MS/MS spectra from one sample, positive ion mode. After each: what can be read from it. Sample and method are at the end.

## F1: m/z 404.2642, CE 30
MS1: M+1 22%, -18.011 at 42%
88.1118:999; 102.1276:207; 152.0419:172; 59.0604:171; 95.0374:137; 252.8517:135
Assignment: Tentative composition C20H38NO7+. A better scan would help confirm this. Retention time: 19.0 min.

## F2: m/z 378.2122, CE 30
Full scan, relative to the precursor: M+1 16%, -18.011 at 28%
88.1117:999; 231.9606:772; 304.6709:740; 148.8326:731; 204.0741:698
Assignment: Ion formula C17H32NO8+; adduct and structure open. A better scan would help confirm this. Much of the strong signal is not assigned to this ion. Retention time: 19.0 min.

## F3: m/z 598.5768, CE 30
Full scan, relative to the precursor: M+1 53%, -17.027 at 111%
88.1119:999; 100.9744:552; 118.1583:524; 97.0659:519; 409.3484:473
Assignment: Tentative composition C37H76NO4+. Much of the strong signal is not assigned to this ion. Retention time: 19.0 min.

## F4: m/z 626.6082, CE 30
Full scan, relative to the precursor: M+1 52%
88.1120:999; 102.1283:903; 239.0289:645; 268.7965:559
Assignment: Tentative composition C39H80NO4+. Retention time: 19.0 min.

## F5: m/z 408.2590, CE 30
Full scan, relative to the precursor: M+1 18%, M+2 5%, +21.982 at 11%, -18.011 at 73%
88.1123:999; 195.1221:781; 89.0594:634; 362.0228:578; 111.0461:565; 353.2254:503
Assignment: Tentative composition C19H38NO8+. Retention time: 19.0 min.

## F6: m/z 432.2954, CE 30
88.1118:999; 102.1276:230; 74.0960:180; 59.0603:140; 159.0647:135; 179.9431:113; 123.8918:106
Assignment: Peaks explained: 102.1276 C6H16N+, 88.1118 C5H14N+, 74.0960 C4H12N+. Tentative composition C22H42NO7+. The spectrum may be mixed. Retention time: 19.0 min.
Candidates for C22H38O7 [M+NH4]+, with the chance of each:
0.14 Ascorbyl palmitate, CCCCCCCCCCCCCCCC(=O)OCC(O)C1OC(=O)C(O)=C1O
0.86 something else

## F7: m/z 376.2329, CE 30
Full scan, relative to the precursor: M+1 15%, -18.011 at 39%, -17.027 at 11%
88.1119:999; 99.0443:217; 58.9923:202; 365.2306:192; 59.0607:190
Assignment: Tentative composition C18H34NO7+. This ion alone may not settle the call. Retention time: 19.0 min.

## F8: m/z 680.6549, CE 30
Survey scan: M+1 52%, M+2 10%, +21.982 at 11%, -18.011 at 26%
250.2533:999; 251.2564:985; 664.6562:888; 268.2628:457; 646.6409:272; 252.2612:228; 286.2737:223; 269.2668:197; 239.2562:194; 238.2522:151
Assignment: Ion C43H86NO4+, likely [M+H]+ of C43H85NO4; structure open. Retention time: 19.0 min.

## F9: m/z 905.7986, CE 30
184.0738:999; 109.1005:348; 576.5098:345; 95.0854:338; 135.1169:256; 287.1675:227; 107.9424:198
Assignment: Small ions: 135.1169 C10H15+, 109.1005 C8H13+, 95.0854 C7H11+. The spectrum may be mixed. Retention time: 19.0 min.

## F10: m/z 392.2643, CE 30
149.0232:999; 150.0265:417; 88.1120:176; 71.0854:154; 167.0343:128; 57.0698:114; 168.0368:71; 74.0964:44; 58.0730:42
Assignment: Tentative composition C19H38NO7+. This ion alone may not settle the call. The spectrum may be mixed. Retention time: 19.0 min.

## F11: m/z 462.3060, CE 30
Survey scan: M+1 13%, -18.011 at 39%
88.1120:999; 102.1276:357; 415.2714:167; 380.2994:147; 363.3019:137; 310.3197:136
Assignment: Small ions: 102.1276 C6H16N+, 88.1120 C5H14N+. Formula candidates: C23H44NO8+, score 0.51. Retention time: 19.0 min.

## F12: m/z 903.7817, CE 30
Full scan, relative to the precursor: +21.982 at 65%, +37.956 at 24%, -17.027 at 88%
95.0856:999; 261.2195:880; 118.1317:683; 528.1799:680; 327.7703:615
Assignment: Tentative composition C56H104NO7+. The selected precursor is its M+1 isotope peak. Retention time: 19.0 min.

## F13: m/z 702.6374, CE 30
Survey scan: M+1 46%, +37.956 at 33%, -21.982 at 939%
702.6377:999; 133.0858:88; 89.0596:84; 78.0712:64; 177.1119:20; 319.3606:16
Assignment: Probably Cer 43:1;O3, C43H85NO4, as [M+Na]+. This ion alone may not settle the call. Retention time: 19.0 min.

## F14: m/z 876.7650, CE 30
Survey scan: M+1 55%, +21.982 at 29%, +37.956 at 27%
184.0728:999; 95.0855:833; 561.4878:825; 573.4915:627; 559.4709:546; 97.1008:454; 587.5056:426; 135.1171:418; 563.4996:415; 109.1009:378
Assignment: Small ions: 135.1171 C10H15+, 97.1008 C7H13+, 95.0855 C7H11+. Retention time: 19.0 min.

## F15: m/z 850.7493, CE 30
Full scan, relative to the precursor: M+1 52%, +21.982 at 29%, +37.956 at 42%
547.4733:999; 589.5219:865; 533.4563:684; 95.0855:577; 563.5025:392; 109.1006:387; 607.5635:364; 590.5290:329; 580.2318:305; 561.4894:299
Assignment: Tentative composition C52H100NO7+. A better scan would help confirm this. Retention time: 19.0 min.

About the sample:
Source: Caenorhabditis elegans
Acquired on: Thermo Orbitrap ID-X Tribrid
Run details: method: positive mode lipidomics, C18; time: day 1 adult; genotype: wild type; material: whole worms (day 1 adults); medium: NGM plates with OP50, 51 mM NaCl; chromatography: Reversed phase; Thermo Accucore Vanquish C18+ UHPLC (100 x 2.1mm, 1.5um)
Project: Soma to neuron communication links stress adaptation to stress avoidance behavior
